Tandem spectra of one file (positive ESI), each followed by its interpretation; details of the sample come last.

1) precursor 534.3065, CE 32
534.3068 = 100 [C29H44NO8+ precursor]; 452.2787 = 18 [C28H38NO4+ (CH6O4 lost)]; 304.1544 = 16 [C17H22NO4+]; 292.1544 = 16 [C16H22NO4+]; 274.1443 = 10 [C16H20NO3+]; 470.2912 = 7 [C28H40NO5+ (CH2O2 + H2O lost)]; 326.2118 = 7 [C21H28NO2+]; 516.2963 = 5 [C29H42NO7+ (H2O lost)]; 498.2841 = 5 [C29H40NO6+ (2 H2O lost)]; 69.0699 = 4 [C5H9+]; 434.2719 = 4; 367.1916 = 4; 228.1406 = 4; 419.2297 = 4 [C23H33NO6+•]; 372.2196 = 3; 81.0698 = 3 [C6H9+]; 174.0926 = 3; 270.1515 = 3; 385.2018 = 2 [C23H29O5+]; 286.1469 = 2; 349.1833 = 2; 396.2203 = 2; 488.3009 = 2 [C28H42NO6+ (CH2O2 lost)]; 354.2068 = 2 [C22H28NO3+]; 258.1492 = 2 [C16H20NO2+]; 283.1327 = 2 [C18H19O3+]; 160.0761 = 2 [C10H10NO+]; 186.0918 = 2 [C12H12NO+]
Result: Tentative composition C29H44NO8+. Estimated probability 0.51. Observed at 11.3 min.

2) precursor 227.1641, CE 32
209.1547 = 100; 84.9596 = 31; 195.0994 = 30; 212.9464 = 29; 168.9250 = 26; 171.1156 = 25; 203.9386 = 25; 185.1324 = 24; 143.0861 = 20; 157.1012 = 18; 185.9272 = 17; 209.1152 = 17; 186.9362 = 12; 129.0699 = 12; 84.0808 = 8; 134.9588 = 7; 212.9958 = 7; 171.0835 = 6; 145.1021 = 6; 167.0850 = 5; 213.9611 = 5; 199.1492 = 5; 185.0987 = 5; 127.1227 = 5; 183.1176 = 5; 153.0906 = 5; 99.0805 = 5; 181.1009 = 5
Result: Likely formula C13H22O3 ([M+H]+, ion C13H23O3+). The spectrum may be mixed. Observed at 11.3 min.

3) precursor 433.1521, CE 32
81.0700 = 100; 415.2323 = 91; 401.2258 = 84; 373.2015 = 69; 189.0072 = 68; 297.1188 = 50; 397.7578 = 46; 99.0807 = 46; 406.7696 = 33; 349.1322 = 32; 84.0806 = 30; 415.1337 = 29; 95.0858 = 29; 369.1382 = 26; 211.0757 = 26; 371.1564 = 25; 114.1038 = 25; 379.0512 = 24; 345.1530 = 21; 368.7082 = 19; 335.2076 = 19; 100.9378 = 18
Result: Fragments with one fitting formula: 99.0807 C6H11O+, 95.0858 C7H11+, 84.0806 C5H10N+, 81.0700 C6H9+. Observed at 11.3 min.

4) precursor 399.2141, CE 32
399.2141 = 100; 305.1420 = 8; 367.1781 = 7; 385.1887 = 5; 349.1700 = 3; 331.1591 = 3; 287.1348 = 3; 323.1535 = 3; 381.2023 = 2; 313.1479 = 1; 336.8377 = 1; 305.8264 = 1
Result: Tentative composition C22H32NaO5+. A better scan would help confirm this. Observed at 11.3 min.

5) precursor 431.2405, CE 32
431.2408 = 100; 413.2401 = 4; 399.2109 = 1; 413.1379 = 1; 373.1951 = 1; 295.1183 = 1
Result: Tentative composition C23H36NaO6+. Another ion of the same compound would help confirm this. Observed at 11.3 min.

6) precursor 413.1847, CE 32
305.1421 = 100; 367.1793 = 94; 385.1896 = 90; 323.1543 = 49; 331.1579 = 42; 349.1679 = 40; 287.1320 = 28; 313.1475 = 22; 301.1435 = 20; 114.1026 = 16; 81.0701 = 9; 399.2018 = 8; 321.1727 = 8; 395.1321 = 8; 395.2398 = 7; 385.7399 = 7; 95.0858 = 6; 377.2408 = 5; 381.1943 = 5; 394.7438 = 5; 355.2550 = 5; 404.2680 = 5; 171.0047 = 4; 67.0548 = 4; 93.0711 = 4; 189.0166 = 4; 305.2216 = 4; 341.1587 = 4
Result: Neutral losses: CO to 385.1896, CH2O2 to 367.1793, CH2O2 + H2O to 349.1679. Fragments with one fitting formula: 114.1026 C5H12N3+, 95.0858 C7H11+, 81.0701 C6H9+. Candidate ion formulas, none certain: C18H29N4O5S+ 0.12; C20H30ClN2O5+ 0.12. Observed at 11.3 min.

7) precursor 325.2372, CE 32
125.0963 = 100 [C8H13O+]; 55.0181 = 25 [C3H3O+]; 275.1998 = 22 [C18H27O2+ (CH6O2 lost)]; 151.1123 = 15 [C10H15O+]; 307.2281 = 13 [C19H31O3+ (H2O lost)]; 55.0545 = 12 [C4H7+]; 97.1015 = 12 [C7H13+]; 293.2115 = 11 [C18H29O3+ (CH4O lost)]; 81.0699 = 9 [C6H9+]; 133.1016 = 8 [C10H13+]; 145.1013 = 7 [C11H13+]; 131.0855 = 7 [C10H11+]; 220.8828 = 7; 202.8745 = 6; 107.0857 = 6 [C8H11+]; 296.9545 = 6; 69.0701 = 6 [C5H9+]; 95.0863 = 6 [C7H11+]; 91.0548 = 6 [C7H7+]; 79.0545 = 5 [C6H7+]; 93.0702 = 5 [C7H9+]; 257.1909 = 5 [C18H25O+ (CH8O3 lost)]; 105.0704 = 5 [C8H9+]; 85.0288 = 5 [C4H5O2+]; 119.0851 = 5 [C9H11+]; 67.0542 = 4 [C5H7+]; 149.0967 = 4; 159.1177 = 3
Result: A weak lead: FA 18:3;O2 methyl ester, C19H32O4, [M+H]+. Estimated probability 0.56. Observed at 11.3 min.

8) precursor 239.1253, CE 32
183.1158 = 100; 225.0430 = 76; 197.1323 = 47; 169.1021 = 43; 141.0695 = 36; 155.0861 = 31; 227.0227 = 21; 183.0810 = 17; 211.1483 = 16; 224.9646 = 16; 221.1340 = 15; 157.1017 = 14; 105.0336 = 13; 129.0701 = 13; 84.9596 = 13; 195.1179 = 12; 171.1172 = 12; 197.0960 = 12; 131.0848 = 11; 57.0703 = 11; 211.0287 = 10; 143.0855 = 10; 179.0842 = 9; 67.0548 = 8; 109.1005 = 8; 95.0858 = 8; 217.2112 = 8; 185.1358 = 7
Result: Reads as siloxane background ion. A better scan would help confirm this. Estimated probability 0.93. The spectrum may be mixed. Observed at 11.3 min.

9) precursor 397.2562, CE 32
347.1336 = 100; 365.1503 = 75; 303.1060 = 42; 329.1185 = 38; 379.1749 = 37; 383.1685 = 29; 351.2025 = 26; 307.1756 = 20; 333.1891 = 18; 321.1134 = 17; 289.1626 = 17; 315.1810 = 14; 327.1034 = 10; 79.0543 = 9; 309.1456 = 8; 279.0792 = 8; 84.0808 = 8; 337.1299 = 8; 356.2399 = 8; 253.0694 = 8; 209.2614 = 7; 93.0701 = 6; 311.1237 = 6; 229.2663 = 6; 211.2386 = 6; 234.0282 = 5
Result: Fragments with one fitting formula: 93.0701 C7H9+, 84.0808 C5H10N+, 79.0543 C6H7+. The spectrum may be mixed. Observed at 11.3 min.

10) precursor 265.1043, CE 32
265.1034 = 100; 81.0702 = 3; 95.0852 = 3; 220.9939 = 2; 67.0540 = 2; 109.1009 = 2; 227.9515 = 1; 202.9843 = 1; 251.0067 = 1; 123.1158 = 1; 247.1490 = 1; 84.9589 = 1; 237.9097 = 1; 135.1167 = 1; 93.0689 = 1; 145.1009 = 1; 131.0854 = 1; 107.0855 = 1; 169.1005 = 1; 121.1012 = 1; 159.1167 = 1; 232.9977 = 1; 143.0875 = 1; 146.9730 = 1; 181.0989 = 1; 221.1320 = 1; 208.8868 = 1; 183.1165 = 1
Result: Tentative composition C12H18NaO5+. A better scan would help confirm this. Observed at 11.3 min.

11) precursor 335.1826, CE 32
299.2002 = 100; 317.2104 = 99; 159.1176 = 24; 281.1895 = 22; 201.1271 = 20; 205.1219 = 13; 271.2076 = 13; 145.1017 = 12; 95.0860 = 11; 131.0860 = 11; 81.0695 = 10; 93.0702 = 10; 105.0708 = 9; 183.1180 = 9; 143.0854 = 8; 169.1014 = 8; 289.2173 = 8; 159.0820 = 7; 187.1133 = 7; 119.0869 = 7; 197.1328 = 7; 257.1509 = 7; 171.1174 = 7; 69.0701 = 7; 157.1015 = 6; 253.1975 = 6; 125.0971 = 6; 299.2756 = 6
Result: Fragments with one fitting formula: 171.1174 C13H15+, 169.1014 C13H13+, 157.1015 C12H13+, 145.1017 C11H13+, 143.0854 C11H11+, 131.0860 C10H11+, 95.0860 C7H11+, 93.0702 C7H9+, 81.0695 C6H9+, 69.0701 C5H9+. The spectrum may be mixed. Observed at 11.3 min.

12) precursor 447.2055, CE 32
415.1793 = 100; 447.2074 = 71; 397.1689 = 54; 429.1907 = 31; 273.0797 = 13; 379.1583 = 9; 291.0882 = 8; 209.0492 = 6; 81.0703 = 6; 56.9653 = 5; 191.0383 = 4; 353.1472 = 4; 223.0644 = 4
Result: Neutral losses: CH4O to 415.1793. Fragments with one fitting formula: 81.0703 C6H9+. Observed at 11.3 min.

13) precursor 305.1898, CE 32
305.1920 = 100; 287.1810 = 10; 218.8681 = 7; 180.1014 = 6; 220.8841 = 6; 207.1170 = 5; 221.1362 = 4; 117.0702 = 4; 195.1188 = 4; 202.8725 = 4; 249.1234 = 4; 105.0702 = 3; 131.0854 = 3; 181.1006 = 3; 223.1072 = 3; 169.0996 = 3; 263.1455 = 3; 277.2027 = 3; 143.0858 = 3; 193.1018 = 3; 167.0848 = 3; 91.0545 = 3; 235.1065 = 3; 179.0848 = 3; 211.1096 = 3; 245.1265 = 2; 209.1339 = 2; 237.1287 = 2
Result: Tentative composition C22H25O+. Possibly formed in the source. Observed at 11.3 min.

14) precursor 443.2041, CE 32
443.2039 = 100 [C23H32NaO7+ precursor]; 425.1927 = 24 [C23H30NaO6+ (H2O lost)]; 316.1290 = 5 [C16H21NaO5+•]; 397.1988 = 3 [C22H30NaO5+ (CH2O2 lost)]; 298.1164 = 2; 201.0529 = 1 [C10H10NaO3+]; 425.7111 = 1; 407.7027 = 1; 434.7190 = 1; 399.2129 = 1; 416.7084 = 1
Result: Tentative composition C23H32NaO7+. Estimated probability 0.76. Observed at 11.4 min.
Ranked candidates for C23H32O7 [M+Na]+: O=C(O)C1(CCCCCc2cc(O)c(CCCCC3(C(=O)O)CC3)c(O)c2O)CC1 (10%) | O=C(O)C1(CCCCCc2c(O)cc(CCCCC3(C(=O)O)CC3)c(O)c2O)CC1 (10%) | O=C(O)C1(CCCCCc2c(O)c(O)cc(CCCCC3(C(=O)O)CC3)c2O)CC1 (9%) | O=C(O)C1(CCCCCc2c(O)c(O)cc(O)c2CCCCC2(C(=O)O)CC2)CC1 (9%) | O=C(O)C1(CCCCCc2c(CCCCC3(C(=O)O)CC3)cc(O)c(O)c2O)CC1 (8%) | not listed (54%)

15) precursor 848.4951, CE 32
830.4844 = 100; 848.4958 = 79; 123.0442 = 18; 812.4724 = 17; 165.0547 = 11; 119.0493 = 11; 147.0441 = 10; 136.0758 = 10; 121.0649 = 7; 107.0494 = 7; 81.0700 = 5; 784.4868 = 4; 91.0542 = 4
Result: Neutral losses: H2O to 830.4844. Fragments with one fitting formula: 136.0758 C8H10NO+, 123.0442 C7H7O2+, 121.0649 C8H9O+, 107.0494 C7H7O+, 81.0700 C6H9+. Observed at 11.4 min.

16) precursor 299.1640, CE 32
281.1981 = 100; 201.1273 = 86 [C14H17O+ (C5H6O2 lost)]; 159.1180 = 68; 131.0861 = 67 [C10H11+]; 143.0860 = 60 [C11H11+]; 171.1181 = 55; 157.1012 = 53 [C12H13+]; 129.0704 = 50 [C10H9+]; 169.1024 = 47; 183.1175 = 46 [C14H15+]; 117.0706 = 42 [C9H9+]; 159.0807 = 42 [C11H11O+]; 145.1023 = 40 [C11H13+]; 185.0969 = 39 [C13H13O+]; 171.0815 = 39 [C12H11O+]; 105.0702 = 38 [C8H9+]; 93.0703 = 36 [C7H9+]; 187.1125 = 36 [C13H15O+]; 271.2079 = 32; 81.0701 = 32 [C6H9+]; 215.1451 = 31; 91.0552 = 31 [C7H7+]; 95.0864 = 30 [C7H11+]; 197.0952 = 30; 173.0975 = 30; 197.1326 = 29 [C15H17+]; 147.0812 = 29 [C10H11O+]; 285.0302 = 28
Result: Tentative composition C19H23O3+. This spectrum alone may not be enough to confirm it. Estimated probability 0.60. The spectrum may be mixed. Observed at 11.4 min.

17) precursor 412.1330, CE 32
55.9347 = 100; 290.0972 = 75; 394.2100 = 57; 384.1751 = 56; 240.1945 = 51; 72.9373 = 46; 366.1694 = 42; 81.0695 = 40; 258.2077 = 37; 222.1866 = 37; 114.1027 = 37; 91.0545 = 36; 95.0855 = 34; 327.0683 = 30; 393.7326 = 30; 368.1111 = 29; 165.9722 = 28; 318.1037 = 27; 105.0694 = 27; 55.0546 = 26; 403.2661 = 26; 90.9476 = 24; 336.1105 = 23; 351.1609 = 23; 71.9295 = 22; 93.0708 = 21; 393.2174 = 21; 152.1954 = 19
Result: Fragments with one fitting formula: 114.1027 C5H12N3+, 105.0694 C8H9+, 95.0855 C7H11+, 91.0545 C7H7+, 81.0695 C6H9+, 55.0546 C4H7+. The spectrum may be mixed. Observed at 11.4 min.

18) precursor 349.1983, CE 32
349.1982 = 100 [C18H30NaO5+ precursor]; 331.1878 = 19 [C18H28NaO4+ (H2O lost)]; 313.1796 = 2; 295.1660 = 1; 287.1564 = 1
Result: Tentative composition C18H30NaO5+. A better scan would help confirm this. Estimated probability 0.88. Observed at 11.4 min.

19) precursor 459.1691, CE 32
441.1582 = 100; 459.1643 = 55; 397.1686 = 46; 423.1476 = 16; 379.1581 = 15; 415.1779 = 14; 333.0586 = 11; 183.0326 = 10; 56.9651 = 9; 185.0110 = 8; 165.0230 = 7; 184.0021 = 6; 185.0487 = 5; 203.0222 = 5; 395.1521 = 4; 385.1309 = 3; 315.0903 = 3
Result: Neutral losses: H2O to 441.1582, 2 H2O to 423.1476. Observed at 11.4 min.

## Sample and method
Organism: Homo sapiens
Acquired on: Thermo Q Exactive HF-X Orbitrap
Study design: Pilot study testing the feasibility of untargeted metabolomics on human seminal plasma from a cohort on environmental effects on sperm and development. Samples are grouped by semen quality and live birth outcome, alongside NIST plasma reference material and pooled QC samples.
Preparation in this study: Seminal plasma (50 µL) extracted with methanol containing tryptophan-d5, dried, reconstituted in water-methanol; reversed-phase UPLC HSS T3 C18, Q Exactive HF-X Orbitrap.
Clinical group: low semen quality
Birth outcome: Not-live birth
Material: seminal plasma
Sample: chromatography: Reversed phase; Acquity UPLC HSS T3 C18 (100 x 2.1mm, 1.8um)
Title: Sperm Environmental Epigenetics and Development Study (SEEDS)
